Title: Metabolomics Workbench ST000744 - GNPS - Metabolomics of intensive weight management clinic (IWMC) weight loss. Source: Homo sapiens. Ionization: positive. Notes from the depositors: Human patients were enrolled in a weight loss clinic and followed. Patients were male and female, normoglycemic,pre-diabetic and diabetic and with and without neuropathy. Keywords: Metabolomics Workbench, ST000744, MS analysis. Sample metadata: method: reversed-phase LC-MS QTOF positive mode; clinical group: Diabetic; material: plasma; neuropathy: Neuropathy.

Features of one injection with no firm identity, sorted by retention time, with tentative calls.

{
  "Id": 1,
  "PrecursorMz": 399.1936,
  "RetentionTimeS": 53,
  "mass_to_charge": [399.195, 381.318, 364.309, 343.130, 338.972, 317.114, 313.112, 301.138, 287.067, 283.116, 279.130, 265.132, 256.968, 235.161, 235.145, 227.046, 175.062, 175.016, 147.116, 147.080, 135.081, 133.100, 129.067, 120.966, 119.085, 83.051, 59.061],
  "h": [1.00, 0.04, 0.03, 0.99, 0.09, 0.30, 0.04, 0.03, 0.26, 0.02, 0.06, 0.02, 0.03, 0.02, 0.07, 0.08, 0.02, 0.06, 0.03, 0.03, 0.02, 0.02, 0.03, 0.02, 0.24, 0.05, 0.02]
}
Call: Mass differences fit C4H8 to 343.130. By mass alone: 119.085 C9H11+. No confident formula. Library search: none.

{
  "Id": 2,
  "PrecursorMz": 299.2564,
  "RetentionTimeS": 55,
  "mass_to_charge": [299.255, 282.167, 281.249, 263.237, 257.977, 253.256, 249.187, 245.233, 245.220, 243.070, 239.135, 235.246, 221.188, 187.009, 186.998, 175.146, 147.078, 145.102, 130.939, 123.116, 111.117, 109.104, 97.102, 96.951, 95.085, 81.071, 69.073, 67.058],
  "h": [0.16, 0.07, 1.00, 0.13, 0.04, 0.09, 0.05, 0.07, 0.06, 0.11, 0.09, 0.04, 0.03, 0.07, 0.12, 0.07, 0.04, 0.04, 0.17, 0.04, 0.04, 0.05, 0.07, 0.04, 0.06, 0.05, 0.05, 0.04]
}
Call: Composition C18H35O3+; not identified further. A better scan would help confirm this.

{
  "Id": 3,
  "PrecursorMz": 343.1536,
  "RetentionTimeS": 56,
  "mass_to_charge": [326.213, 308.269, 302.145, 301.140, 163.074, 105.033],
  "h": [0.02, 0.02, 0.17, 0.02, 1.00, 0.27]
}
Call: Tentatively Di(propylene glycol) dibenzoate, CC(COCC(C)OC(=O)c1ccccc1)OC(=O)c1ccccc1 (C20H22O5, [M+H]+).
Fragment ions: 105.033: C7H5O+; 163.074: C10H11O2+
Structure candidates for C20H22O5 [M+H]+, most likely first: Di(propylene glycol) dibenzoate, CC(COCC(C)OC(=O)c1ccccc1)OC(=O)c1ccccc1, p=0.69; 2-(2-benzoyloxypropoxy)propyl benzoate, CC(COC(=O)c1ccccc1)OCC(C)OC(=O)c1ccccc1, p=0.09; 3-(3-benzoyloxypropoxy)propyl benzoate, O=C(OCCCOCCCOC(=O)c1ccccc1)c1ccccc1, p=0.08; 2-(1-benzoyloxypropan-2-yloxy)propyl benzoate, CC(COC(=O)c1ccccc1)OC(C)COC(=O)c1ccccc1, p=0.08; not listed, p=0.06

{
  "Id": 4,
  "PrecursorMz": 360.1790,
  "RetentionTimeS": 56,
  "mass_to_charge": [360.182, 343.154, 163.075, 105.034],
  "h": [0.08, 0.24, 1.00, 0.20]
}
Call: Tentatively Di(propylene glycol) dibenzoate, CC(COCC(C)OC(=O)c1ccccc1)OC(=O)c1ccccc1 or a related isomer (C20H22O5, [M+NH4]+).
Fragment ions: 105.034: C7H5O+; 163.075: C10H11O2+; 343.154: C20H23O5+ (loss of NH3); 360.182: C20H26NO5+ precursor
Structure candidates for C20H22O5 [M+NH4]+, most likely first: Di(propylene glycol) dibenzoate, CC(COCC(C)OC(=O)c1ccccc1)OC(=O)c1ccccc1, p=0.40; 3-(3-benzoyloxypropoxy)propyl benzoate, O=C(OCCCOCCCOC(=O)c1ccccc1)c1ccccc1, p=0.08; 2-(2-benzoyloxypropoxy)propyl benzoate, CC(COC(=O)c1ccccc1)OCC(C)OC(=O)c1ccccc1, p=0.04; 2-(1-benzoyloxypropan-2-yloxy)propyl benzoate, CC(COC(=O)c1ccccc1)OC(C)COC(=O)c1ccccc1, p=0.03; not listed, p=0.45

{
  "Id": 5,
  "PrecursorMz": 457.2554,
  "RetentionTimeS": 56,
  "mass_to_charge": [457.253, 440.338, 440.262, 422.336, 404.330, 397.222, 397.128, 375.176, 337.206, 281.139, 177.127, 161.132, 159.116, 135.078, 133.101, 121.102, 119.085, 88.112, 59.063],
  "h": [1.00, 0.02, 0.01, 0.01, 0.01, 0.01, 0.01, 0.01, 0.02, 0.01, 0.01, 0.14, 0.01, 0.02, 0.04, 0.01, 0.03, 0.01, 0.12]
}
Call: By mass alone: 161.132 C12H17+, 133.101 C10H13+, 121.102 C9H13+, 119.085 C9H11+, 88.112 C5H14N+. No confident formula. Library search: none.

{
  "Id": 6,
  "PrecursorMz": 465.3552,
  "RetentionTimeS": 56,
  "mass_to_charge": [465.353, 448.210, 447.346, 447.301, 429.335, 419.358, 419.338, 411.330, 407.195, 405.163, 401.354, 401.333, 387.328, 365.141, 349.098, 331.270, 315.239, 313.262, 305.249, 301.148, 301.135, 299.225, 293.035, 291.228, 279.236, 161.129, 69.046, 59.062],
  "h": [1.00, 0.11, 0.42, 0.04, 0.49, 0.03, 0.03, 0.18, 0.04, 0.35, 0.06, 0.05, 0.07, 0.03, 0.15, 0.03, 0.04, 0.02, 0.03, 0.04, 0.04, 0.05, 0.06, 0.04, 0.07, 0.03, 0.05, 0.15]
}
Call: Best ion formula, uncertain: C28H49O5+. A better scan would help confirm this.

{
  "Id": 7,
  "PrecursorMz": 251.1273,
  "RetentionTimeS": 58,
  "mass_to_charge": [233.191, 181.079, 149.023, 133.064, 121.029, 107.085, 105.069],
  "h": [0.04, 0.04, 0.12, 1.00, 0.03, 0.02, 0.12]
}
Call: C14H19O4+; most likely C14H18O4 as [M+H]+. No structure assigned.
Fragment ions: 105.069: C8H9+; 133.064: C9H9O+; 149.023: C8H5O3+

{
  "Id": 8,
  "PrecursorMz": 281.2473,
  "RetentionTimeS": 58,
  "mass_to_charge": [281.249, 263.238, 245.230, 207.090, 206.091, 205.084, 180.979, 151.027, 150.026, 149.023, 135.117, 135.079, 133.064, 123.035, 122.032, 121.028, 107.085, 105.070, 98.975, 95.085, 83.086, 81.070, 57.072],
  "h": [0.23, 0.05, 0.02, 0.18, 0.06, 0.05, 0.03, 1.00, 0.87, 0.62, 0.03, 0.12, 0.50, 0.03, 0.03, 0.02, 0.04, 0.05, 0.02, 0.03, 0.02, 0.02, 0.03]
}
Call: Best ion formula, uncertain: C18H33O2+. Another ion of the same compound would help confirm this. Some main peaks are unassigned, so the spectrum may be mixed.

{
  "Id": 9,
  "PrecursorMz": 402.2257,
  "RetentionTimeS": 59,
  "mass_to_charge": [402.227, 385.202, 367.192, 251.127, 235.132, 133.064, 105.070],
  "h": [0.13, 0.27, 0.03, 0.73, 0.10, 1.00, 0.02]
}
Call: Best ion formula, uncertain: C23H32NO5+.
Fragment ions: 133.064: C9H9O+; 235.132: C14H19O3+; 251.127: C14H19O4+; 385.202: C23H29O5+ (loss of NH3); 402.227: C23H32NO5+ precursor

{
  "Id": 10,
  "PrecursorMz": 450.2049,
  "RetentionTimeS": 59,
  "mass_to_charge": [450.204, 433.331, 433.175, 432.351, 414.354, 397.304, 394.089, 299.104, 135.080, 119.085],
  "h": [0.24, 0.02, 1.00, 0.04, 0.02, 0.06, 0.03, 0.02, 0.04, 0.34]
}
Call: By mass alone: 119.085 C9H11+. Tentative formulas, best first: C22H29FN3O6+ 0.14; C25H28N3O5+ 0.14. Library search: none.

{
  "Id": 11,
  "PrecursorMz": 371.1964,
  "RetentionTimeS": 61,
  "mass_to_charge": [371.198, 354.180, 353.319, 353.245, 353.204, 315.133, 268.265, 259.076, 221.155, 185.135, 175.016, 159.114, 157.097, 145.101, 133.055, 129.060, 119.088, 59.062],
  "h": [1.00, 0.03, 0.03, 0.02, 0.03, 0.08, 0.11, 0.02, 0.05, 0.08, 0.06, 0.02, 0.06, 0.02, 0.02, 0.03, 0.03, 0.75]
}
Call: Best ion formula, uncertain: C21H27N2O4+. Another ion of the same compound would help confirm this.

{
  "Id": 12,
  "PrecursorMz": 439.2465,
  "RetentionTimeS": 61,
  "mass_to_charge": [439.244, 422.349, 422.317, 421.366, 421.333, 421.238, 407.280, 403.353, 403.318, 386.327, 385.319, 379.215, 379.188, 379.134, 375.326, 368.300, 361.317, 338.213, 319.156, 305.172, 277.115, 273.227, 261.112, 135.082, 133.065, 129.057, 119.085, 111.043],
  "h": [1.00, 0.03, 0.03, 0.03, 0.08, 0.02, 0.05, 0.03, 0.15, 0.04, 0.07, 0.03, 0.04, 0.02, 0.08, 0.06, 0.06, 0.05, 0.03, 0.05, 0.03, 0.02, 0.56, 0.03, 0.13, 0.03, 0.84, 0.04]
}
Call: Tentative formulas, best first: C27H35O5+ 0.77. Assuming C27H35O5+: fragment formulas: 379.188 C24H27O4+, 305.172 C18H25O4+, 261.112 C15H17O4+, 133.065 C9H9O+, 119.085 C9H11+, 111.043 C6H7O2+. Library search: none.

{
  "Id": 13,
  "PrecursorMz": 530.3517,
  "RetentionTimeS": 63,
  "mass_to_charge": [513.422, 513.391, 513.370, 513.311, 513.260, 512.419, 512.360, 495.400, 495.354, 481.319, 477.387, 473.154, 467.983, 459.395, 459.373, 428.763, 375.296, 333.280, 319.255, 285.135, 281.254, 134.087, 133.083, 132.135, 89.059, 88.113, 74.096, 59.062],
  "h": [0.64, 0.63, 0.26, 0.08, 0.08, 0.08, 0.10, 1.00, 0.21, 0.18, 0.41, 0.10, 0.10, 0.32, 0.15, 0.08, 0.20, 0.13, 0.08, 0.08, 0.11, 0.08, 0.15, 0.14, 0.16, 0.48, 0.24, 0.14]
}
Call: By mass alone: 89.059 C4H9O2+, 88.113 C5H14N+, 74.096 C4H12N+. Commonly read as 89.059 (polyethylene glycol unit), though other structures fit. No confident formula. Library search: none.

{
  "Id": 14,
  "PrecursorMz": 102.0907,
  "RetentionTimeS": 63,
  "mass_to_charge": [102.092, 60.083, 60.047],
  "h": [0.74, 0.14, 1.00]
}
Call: Best ion formula, uncertain: C5H12NO+.

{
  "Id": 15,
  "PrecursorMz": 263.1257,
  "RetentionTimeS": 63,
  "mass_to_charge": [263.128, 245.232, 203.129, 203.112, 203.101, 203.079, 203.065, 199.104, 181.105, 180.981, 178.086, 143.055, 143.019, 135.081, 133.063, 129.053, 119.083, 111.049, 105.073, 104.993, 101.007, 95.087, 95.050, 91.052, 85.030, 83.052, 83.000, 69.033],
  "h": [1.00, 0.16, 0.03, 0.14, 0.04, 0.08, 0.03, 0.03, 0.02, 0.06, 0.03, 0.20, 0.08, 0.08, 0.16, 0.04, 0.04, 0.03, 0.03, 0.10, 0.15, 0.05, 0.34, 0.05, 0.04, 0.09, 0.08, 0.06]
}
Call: By mass alone: 135.081 C9H11O+, 95.050 C6H7O+. No confident formula. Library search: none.

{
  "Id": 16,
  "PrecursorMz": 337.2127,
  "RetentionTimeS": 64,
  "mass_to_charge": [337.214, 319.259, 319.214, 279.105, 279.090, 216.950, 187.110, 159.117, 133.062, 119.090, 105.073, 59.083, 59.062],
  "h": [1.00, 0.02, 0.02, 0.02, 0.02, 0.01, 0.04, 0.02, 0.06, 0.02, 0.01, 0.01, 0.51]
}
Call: Best ion formula, uncertain: C18H34KO3+. Another ion of the same compound would help confirm this.

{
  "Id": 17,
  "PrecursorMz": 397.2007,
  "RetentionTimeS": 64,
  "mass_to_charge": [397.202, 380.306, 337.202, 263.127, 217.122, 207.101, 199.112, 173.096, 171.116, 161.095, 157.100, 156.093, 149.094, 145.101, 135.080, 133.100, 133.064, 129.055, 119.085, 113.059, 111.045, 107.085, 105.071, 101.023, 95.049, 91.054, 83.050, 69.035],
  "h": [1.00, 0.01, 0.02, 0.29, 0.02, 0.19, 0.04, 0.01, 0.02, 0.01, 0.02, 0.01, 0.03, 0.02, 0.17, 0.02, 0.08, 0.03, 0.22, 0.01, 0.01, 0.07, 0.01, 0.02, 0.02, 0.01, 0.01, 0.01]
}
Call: Best ion formula, uncertain: C24H29O5+.
Fragment ions: 91.054: C7H7+; 95.049: C6H7O+; 101.023: C4H5O3+; 107.085: C8H11+; 119.085: C9H11+; 129.055: C6H9O3+; 133.064: C9H9O+; 133.100: C10H13+; 135.080: C9H11O+; 145.101: C11H13+; 157.100: C12H13+; 161.095: C11H13O+; 171.116: C13H15+; 173.096: C12H13O+; 199.112: C14H15O+; 207.101: C12H15O3+; 217.122: C14H17O2+; 263.127: C15H19O4+; 397.202: C24H29O5+ precursor
Structure candidates for C24H30O6 [M+H-H2O]+, most likely first: Dimethyldibenzylidene sorbitol, Cc1ccc(C2OC3COC(c4ccc(C)c(C)c4)OC3C(C(O)CO)O2)cc1C, p=0.10; Cc1cc(C)cc(C2OC3COC(c4cc(C)cc(C)c4)OC3C(C(O)CO)O2)c1, p=0.03; not listed, p=0.87

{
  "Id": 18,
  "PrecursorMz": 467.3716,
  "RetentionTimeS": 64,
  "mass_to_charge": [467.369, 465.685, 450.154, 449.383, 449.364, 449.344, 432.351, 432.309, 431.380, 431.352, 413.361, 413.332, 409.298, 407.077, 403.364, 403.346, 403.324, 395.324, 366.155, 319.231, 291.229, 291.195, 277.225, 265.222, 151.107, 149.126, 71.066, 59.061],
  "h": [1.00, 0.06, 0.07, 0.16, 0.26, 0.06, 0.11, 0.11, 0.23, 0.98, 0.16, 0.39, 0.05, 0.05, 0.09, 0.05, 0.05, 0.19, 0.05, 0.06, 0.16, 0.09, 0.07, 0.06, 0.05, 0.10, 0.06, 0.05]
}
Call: Best ion formula, uncertain: C28H51O5+.
Fragment ions: 413.361: C25H49O4+ (loss of C3H2O); 431.352: C28H47O3+ (loss of 2 H2O); 449.364: C28H49O4+ (loss of H2O); 467.369: C28H51O5+ precursor

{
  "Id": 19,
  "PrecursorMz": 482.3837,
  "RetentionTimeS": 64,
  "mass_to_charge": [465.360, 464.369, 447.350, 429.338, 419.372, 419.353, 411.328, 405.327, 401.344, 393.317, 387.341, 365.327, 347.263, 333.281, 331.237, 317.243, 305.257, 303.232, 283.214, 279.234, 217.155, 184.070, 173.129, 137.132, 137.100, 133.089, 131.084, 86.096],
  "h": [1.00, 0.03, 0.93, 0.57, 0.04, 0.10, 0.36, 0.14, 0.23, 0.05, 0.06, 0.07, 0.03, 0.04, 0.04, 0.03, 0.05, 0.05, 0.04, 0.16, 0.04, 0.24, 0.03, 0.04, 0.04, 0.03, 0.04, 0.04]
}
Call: C28H52NO5+; most likely C28H48O5 as [M+NH4]+. No structure assigned.
Fragment ions: 131.084: C10H11+; 393.317: C28H41O+ (loss of H11NO4); 411.328: C28H43O2+ (loss of H9NO3); 419.353: C27H47O3+ (loss of CH5NO2); 429.338: C28H45O3+ (loss of 2 H2O + NH3); 465.360: C28H49O5+ (loss of NH3)
